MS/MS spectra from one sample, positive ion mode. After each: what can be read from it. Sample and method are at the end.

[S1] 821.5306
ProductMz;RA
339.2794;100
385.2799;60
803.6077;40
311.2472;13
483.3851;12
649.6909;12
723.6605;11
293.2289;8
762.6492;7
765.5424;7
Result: Tentative composition C46H78O10P+. A better scan would help confirm this. Eluted at 42.0 min.

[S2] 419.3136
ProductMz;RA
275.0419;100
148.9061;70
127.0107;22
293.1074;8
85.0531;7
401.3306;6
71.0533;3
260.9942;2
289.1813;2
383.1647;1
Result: The ion is C26H43O4+. A better scan would help confirm this. Some main peaks are unassigned, so the spectrum may be mixed. Eluted at 42.1 min.

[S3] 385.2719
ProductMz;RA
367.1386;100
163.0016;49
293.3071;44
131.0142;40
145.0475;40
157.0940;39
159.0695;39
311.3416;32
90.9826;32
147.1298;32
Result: The ion is C25H37O3+. A better scan would help confirm this. Some main peaks are unassigned, so the spectrum may be mixed. Eluted at 42.2 min.

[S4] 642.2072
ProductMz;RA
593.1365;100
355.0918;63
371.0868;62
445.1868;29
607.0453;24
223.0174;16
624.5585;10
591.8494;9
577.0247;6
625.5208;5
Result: Reads as siloxane background ion. A better scan would help confirm this. Eluted at 42.2 min.

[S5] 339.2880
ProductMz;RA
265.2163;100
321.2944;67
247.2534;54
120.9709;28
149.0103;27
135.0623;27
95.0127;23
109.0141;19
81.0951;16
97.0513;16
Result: Tentative composition C21H39O3+. Some main peaks are unassigned, so the spectrum may be mixed. Eluted at 42.4 min.

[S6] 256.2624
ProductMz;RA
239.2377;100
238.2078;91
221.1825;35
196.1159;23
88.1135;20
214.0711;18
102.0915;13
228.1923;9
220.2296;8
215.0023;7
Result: The ion is C16H34NO+. Some main peaks are unassigned, so the spectrum may be mixed. Eluted at 42.4 min.

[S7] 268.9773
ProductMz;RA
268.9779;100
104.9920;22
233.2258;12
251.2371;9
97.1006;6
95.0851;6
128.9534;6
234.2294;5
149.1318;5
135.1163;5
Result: Formula: undetermined. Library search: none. Eluted at 42.4 min.

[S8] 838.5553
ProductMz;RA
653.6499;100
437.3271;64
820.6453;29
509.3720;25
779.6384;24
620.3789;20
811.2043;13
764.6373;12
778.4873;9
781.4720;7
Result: Tentative composition C46H81NO10P+. A better scan would help confirm this. Some main peaks are unassigned, so the spectrum may be mixed. Eluted at 42.5 min.

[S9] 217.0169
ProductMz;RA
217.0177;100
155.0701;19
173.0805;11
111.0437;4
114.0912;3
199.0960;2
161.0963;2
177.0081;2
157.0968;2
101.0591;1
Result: Formula: undetermined. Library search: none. Eluted at 42.5 min.

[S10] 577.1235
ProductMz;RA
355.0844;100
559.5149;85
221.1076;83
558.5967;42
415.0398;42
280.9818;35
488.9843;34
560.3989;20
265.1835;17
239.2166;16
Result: Reads as siloxane background ion. A better scan would help confirm this. Eluted at 42.6 min.

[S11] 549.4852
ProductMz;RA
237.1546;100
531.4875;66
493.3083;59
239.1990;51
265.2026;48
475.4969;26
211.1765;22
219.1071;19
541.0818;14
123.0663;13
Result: The ion is C35H65O4+. A better scan would help confirm this. Eluted at 42.6 min.

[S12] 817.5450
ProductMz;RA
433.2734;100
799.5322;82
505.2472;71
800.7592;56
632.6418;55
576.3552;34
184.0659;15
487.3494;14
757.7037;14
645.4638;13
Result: A weak lead: PC 38:9, C46H74NO8P, [M+NH4]+. A better scan would help confirm this. Eluted at 42.7 min.
Assigned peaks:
- 645.4638 C39H66O5P+
- 505.2472 C26H38N2O6P+
- 487.3494 C22H52N2O7P+
- 433.2734 C29H37O3+

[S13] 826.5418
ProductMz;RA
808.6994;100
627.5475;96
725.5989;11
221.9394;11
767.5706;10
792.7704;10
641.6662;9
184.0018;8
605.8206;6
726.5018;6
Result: Tentative composition C41H81NO13P+. This ion alone may not settle the call. Eluted at 42.7 min.

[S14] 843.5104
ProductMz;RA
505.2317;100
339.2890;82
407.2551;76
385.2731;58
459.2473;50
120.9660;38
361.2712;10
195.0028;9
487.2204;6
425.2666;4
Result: Tentative composition C46H77NaO10P+. Eluted at 42.8 min.
Assigned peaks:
- 505.2317 C25H39NaO7P+
- 487.2204 C25H37NaO6P+
- 459.2473 C21H41NaO7P+
- 385.2731 C25H37O3+
- 361.2712 C21H38NaO3+
- 339.2890 C21H39O3+
- 195.0028 C3H9NaO6P+

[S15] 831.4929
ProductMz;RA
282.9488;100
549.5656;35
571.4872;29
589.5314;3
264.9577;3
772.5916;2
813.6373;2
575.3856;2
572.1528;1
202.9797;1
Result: Probably PI 32:1, C41H77O13P, as [M+Na]+. A better scan would help confirm this. Eluted at 42.8 min.
Assigned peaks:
- 282.9488 C6H4O11P+

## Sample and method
Organism or sample type: Homo sapiens
MS platform: LTQ Orbitrap Velos
Study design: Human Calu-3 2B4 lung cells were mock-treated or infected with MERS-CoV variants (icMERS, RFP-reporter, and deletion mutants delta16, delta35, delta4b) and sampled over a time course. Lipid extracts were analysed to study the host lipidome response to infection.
Treatment: mock infection
Time: 18 hours
Method: lipidomics, positive mode
Material: Calu-3 2B4 cells
Data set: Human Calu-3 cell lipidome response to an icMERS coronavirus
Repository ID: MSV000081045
